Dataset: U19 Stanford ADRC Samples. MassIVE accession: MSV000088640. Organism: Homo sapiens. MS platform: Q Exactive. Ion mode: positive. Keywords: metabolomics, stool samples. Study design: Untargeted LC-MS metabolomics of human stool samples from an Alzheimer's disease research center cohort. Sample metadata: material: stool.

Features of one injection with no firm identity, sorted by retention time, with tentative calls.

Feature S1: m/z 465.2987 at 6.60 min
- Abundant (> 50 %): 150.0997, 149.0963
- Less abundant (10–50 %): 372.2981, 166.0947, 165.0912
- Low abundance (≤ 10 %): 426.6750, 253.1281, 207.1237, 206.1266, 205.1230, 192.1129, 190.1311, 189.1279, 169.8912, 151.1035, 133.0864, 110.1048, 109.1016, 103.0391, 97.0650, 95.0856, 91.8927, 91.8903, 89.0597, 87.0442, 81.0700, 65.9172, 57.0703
Likely formula C28H42O4 ([M+Na]+, ion C28H42NaO4+). Another ion of the same compound would help confirm this.
Assigned peaks: 57.0703 C4H9+ | 81.0700 C6H9+ | 87.0442 C4H7O2+ | 103.0391 C4H7O3+ | 109.1016 C8H13+ | 149.0963 C10H13O+ | 165.0912 C10H13O2+ | 189.1279 C13H17O+ | 205.1230 C13H17O2+

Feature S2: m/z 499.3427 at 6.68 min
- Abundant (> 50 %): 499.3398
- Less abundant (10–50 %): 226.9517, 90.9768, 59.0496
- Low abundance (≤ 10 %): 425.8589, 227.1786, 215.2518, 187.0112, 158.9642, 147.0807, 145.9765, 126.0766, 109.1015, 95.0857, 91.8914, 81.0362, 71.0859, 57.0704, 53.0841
Low-mass fragments fit 109.1015 C8H13+, 95.0857 C7H11+, 71.0859 C5H11+, 59.0496 C3H7O+, 57.0704 C4H9+.

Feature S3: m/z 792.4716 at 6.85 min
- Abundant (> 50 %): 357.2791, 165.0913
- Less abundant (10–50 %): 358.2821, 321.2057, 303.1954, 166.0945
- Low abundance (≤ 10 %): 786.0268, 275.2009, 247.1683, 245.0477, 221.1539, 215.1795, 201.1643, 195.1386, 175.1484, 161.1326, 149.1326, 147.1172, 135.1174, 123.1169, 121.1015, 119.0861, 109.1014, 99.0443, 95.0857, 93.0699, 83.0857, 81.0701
Low-mass fragments fit 161.1326 C12H17+, 135.1174 C10H15+, 109.1014 C8H13+.
